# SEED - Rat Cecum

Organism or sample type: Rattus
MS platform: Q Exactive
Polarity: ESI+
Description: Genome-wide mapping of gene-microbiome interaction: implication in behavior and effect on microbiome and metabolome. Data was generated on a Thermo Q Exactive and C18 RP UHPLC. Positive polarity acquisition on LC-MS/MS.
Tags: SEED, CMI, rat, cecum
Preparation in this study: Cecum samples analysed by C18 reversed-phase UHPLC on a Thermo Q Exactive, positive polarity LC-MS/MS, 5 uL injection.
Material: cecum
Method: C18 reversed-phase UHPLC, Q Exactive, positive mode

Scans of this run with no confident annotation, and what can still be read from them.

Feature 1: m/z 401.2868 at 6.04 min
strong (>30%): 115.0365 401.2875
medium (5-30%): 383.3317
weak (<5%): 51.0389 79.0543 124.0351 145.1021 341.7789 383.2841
Likely formula C20H42O6 ([M+Na]+, ion C20H42NaO6+). A better scan would help confirm this.
Peaks:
m/z 401.2875 C20H42NaO6+ precursor
m/z 145.1021 C11H13+
m/z 115.0365 C3H8NaO3+
m/z 79.0543 C6H7+

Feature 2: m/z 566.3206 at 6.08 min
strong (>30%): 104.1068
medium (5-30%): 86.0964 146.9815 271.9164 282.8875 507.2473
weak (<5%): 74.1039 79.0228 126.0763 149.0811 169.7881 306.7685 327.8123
Tentatively the lipid LPC 20:4 (C28H50NO7P, [M+Na]+).
Peaks:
m/z 507.2473 C25H41NaO7P+ loss of C3H9N
m/z 146.9815 C2H5NaO4P+
m/z 104.1068 C5H14NO+
m/z 86.0964 C5H12N+

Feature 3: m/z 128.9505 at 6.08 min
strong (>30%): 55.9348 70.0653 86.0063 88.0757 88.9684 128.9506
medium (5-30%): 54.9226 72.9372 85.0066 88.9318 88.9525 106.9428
Likely iron adduct ion: FeC2H3NO2+.

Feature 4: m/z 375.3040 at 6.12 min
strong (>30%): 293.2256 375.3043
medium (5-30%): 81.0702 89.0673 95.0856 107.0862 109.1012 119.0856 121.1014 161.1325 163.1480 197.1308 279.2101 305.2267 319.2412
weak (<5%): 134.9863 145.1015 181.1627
The ion is C28H39+. A better scan would help confirm this.
Peaks:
m/z 375.3043 C28H39+ precursor
m/z 319.2412 C24H31+ loss of C4H8
m/z 305.2267 C23H29+ loss of C5H10
m/z 293.2256 C22H29+ loss of C6H10
m/z 279.2101 C21H27+ loss of C7H12
m/z 163.1480 C12H19+
m/z 161.1325 C12H17+
m/z 145.1015 C11H13+
m/z 121.1014 C9H13+
m/z 119.0856 C9H11+
m/z 109.1012 C8H13+
m/z 107.0862 C8H11+
m/z 95.0856 C7H11+
m/z 81.0702 C6H9+

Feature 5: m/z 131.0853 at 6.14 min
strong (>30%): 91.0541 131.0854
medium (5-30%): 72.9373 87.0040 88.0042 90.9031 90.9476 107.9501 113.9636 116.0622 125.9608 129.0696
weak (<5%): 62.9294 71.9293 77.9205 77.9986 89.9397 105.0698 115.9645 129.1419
Ion formula probably C10H11+.

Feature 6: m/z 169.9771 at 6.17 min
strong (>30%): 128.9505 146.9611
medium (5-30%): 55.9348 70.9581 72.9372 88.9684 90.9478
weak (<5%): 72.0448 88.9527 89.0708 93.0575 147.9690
Likely inorganic or metal-containing ion.

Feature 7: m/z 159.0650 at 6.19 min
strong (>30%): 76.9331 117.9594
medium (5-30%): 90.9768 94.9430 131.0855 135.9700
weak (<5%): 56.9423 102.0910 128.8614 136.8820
Likely inorganic or metal-containing ion.

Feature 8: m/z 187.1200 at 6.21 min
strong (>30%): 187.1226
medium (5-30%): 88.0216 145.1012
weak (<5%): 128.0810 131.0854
Likely formula C12H14N2 ([M+H]+, ion C12H15N2+).
Peaks:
m/z 187.1226 C12H15N2+ precursor
m/z 145.1012 C11H13+ loss of CH2N2
m/z 131.0854 C10H11+ loss of C2H4N2

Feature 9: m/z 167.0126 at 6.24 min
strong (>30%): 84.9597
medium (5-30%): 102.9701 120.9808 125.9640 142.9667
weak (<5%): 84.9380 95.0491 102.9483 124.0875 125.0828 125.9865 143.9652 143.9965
Likely inorganic or metal-containing ion.

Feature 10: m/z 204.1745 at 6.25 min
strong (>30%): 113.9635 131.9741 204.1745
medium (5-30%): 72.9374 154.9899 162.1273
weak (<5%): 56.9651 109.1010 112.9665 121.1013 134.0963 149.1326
The ion is C14H22N+. This ion alone may not settle the call. Some main peaks are unassigned, so the spectrum may be mixed.

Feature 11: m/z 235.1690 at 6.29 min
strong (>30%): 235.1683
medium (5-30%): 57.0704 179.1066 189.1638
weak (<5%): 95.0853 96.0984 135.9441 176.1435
Likely 3,5-Ditert-butyl-4-hydroxybenzaldehyde, CC(C)(C)c1cc(C=O)cc(C(C)(C)C)c1O (C15H22O2, [M+H]+).
Peaks:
m/z 235.1683 C15H23O2+ precursor
m/z 189.1638 C14H21+ loss of CH2O2
m/z 179.1066 C11H15O2+ from *c1cc(C=O)cc(C(C)(C)C)c1O
m/z 95.0853 C7H11+
m/z 57.0704 C4H9+ from *C(C)(C)C
Possible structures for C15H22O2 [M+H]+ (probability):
3,5-Ditert-butyl-4-hydroxybenzaldehyde, CC(C)(C)c1cc(C=O)cc(C(C)(C)C)c1O 86%
3,5-Di-tert-butylsalicylaldehyde, CC(C)(C)c1cc(C=O)c(O)c(C(C)(C)C)c1 6%
something else 8%

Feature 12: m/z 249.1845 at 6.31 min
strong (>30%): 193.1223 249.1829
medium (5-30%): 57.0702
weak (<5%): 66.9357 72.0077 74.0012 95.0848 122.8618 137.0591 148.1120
Mass differences fit C4H8 to 193.1223. Ranked ion formulas (unconfirmed): C16H25O2+ 0.75. Under C16H25O2+: fragment formulas: 193.1223 C12H17O2+, 137.0591 C8H9O2+, 95.0848 C7H11+, 57.0702 C4H9+.

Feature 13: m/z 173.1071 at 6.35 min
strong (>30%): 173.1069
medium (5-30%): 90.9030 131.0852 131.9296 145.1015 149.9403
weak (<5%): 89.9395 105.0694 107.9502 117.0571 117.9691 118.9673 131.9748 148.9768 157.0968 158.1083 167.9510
Likely inorganic or metal-containing ion. A better scan would help confirm this.

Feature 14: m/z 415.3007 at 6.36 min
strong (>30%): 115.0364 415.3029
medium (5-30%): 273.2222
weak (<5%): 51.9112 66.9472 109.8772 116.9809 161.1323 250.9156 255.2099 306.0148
Ion formula probably C21H44NaO6+. A better scan would help confirm this.
Peaks:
m/z 415.3029 C21H44NaO6+ precursor
m/z 273.2222 C19H29O+
m/z 161.1323 C12H17+
m/z 115.0364 C3H8NaO3+

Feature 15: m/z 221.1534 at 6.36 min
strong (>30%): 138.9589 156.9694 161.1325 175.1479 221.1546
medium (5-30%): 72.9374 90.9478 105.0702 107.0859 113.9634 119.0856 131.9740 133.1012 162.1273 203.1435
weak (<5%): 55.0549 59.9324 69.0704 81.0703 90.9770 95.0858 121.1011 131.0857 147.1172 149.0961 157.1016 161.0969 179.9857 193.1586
Likely formula C14H20O2 ([M+H]+, ion C14H21O2+).
Peaks:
m/z 221.1546 C14H21O2+ precursor
m/z 203.1435 C14H19O+ loss of H2O
m/z 175.1479 C13H19+ loss of CH2O2
m/z 161.1325 C12H17+ loss of C2H4O2
m/z 133.1012 C10H13+ loss of C4H8O2
m/z 121.1011 C9H13+
m/z 119.0856 C9H11+
m/z 107.0859 C8H11+
m/z 105.0702 C8H9+
m/z 95.0858 C7H11+
